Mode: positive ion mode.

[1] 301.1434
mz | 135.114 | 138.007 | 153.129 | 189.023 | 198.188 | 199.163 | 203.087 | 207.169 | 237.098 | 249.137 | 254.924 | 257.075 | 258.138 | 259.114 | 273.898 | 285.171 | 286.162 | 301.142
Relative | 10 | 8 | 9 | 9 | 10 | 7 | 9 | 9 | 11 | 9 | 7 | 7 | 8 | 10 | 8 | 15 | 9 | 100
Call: Ion formula probably C16H22NaO4+. RT 6.4 min.

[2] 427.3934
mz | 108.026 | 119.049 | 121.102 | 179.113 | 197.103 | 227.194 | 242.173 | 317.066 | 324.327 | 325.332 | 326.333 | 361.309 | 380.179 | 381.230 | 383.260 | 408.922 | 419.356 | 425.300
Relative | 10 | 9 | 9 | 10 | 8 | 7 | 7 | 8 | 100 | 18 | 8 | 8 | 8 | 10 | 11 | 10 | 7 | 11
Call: Ion formula probably C25H51N2O3+. RT 6.4 min.
Structure candidates for C25H50N2O3 [M+H]+, most likely first: 0.37 carboxymethyl-dimethyl-[3-(octadecanoylamino)propyl]azanium, CCCCCCCCCCCCCCCCCC(=O)NCCC[N+](C)(C)CC(=O)[O-]; 0.06 CC(C)CCCCCCCCCCCCCCC(=O)NCCC[N+](C)(C)CC(=O)[O-]; 0.57 something else
Peak formulas, by exact mass: 119.049 = C8H7O+; 121.102 = C9H13+; 324.327 = C21H42NO+ (C4H9NO2 lost)

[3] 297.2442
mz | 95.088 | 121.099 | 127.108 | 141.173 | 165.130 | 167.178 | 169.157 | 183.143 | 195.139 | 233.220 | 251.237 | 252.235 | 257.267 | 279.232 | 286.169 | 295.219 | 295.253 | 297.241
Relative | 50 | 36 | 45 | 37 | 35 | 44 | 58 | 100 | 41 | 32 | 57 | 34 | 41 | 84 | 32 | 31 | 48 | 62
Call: Composition C18H33O3+; not identified further. Some main peaks are unassigned, so the spectrum may be mixed. RT 6.5 min.

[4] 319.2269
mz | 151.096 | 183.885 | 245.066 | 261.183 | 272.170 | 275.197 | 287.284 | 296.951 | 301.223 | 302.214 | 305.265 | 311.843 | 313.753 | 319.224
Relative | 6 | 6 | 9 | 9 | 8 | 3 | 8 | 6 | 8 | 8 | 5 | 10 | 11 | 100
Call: Composition C18H32NaO3+; not identified further. Another ion of the same compound would help confirm this. RT 6.5 min.

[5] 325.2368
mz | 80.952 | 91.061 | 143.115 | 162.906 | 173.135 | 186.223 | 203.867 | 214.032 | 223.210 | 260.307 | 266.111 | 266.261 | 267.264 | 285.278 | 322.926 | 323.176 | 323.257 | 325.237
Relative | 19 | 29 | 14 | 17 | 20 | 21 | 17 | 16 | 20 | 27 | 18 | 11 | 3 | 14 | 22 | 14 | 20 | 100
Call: Composition C17H34NaO4+; not identified further. Another ion of the same compound would help confirm this. Some main peaks are unassigned, so the spectrum may be mixed. RT 6.6 min.

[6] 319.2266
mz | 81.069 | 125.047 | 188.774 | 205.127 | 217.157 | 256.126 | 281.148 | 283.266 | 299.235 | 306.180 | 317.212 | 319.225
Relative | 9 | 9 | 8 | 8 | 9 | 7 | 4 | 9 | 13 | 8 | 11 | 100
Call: Ion formula probably C18H32NaO3+. Another ion of the same compound would help confirm this. RT 6.6 min.

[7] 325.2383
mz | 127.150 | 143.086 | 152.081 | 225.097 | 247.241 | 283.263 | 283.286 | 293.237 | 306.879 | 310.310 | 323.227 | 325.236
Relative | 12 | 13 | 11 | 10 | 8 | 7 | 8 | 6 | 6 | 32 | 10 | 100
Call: Composition C17H34NaO4+; not identified further. Another ion of the same compound would help confirm this. RT 6.6 min.

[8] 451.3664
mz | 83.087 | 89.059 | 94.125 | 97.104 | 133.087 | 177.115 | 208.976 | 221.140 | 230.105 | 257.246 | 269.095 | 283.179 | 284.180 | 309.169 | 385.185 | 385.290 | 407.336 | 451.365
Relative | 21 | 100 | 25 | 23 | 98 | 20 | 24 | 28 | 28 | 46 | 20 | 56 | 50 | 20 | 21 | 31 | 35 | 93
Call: Ion formula probably C24H51O7+. Some main peaks are unassigned, so the spectrum may be mixed. RT 6.7 min.

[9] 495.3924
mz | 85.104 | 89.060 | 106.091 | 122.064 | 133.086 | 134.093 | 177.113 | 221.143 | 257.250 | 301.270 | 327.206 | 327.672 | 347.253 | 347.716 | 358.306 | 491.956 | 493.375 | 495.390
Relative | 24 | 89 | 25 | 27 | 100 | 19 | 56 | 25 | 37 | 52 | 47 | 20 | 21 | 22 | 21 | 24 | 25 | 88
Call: Ion C26H55O8+, likely [M+H]+ of C26H54O8; structure open. Some main peaks are unassigned, so the spectrum may be mixed. RT 6.7 min.

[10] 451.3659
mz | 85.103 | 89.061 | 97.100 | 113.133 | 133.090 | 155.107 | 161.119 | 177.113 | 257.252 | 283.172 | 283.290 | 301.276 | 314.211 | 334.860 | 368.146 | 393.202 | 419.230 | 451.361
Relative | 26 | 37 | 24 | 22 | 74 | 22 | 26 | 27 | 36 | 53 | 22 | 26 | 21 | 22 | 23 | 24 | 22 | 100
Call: Ion C24H51O7+, likely [M+H]+ of C24H50O7; structure open. Some main peaks are unassigned, so the spectrum may be mixed. RT 6.8 min.

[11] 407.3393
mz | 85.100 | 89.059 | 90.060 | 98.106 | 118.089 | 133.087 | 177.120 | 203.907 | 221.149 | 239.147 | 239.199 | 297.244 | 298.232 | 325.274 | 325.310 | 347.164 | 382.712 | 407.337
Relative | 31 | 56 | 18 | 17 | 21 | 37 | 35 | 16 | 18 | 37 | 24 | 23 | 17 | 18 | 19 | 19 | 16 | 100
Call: [M+H]+ of C22H46O6; a weak lead is Laureth-5, CCCCCCCCCCCCOCCOCCOCCOCCOCCO or something close to it. Some main peaks are unassigned, so the spectrum may be mixed. RT 6.8 min.

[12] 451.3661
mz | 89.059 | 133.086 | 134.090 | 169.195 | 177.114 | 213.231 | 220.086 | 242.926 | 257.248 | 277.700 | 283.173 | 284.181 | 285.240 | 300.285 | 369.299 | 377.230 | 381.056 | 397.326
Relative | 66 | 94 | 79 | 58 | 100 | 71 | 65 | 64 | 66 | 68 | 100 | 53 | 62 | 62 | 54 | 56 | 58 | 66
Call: Composition C24H51O7+; not identified further. A better scan would help confirm this. Some main peaks are unassigned, so the spectrum may be mixed. RT 6.8 min.

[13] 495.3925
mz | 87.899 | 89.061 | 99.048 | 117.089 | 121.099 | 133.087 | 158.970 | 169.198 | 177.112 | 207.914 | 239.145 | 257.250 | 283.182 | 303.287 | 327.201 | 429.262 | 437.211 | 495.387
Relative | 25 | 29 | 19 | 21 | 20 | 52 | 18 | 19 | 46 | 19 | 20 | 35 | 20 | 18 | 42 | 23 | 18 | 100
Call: Ion formula probably C26H55O8+. A better scan would help confirm this. Some main peaks are unassigned, so the spectrum may be mixed. RT 6.8 min.

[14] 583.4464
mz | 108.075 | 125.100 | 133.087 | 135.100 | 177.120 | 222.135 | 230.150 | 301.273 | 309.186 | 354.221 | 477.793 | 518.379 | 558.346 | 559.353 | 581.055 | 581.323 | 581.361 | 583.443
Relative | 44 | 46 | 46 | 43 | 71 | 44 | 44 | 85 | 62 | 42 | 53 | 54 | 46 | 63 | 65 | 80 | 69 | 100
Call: [M+H]+ of C30H62O10; a weak lead is Polidocanol, CCCCCCCCCCCCOCCOCCOCCOCCOCCOCCOCCOCCOCCO or something close to it. Some main peaks are unassigned, so the spectrum may be mixed. RT 6.8 min.

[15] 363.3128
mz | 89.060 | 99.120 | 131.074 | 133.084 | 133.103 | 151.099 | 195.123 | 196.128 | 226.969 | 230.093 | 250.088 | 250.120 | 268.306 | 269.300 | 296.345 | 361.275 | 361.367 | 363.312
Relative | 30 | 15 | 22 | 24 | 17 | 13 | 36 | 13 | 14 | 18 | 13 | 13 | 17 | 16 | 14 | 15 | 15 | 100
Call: [M+H]+ of C20H42O5; a weak lead is 3,6,9,12-Tetraoxatetracosan-1-ol, CCCCCCCCCCCCOCCOCCOCCOCCO or something close to it. Some main peaks are unassigned, so the spectrum may be mixed. RT 6.8 min.

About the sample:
Sample origin: Homo sapiens
Instrument: maXis
Method: C18 reverse phase, ESI positive, maXis
Extract: ethanol-water (1:1)
Material: mobile phone surface swab
Study: Trace detection of skin molecules on objects Volunteers 1-11 MS/MS Data
MassIVE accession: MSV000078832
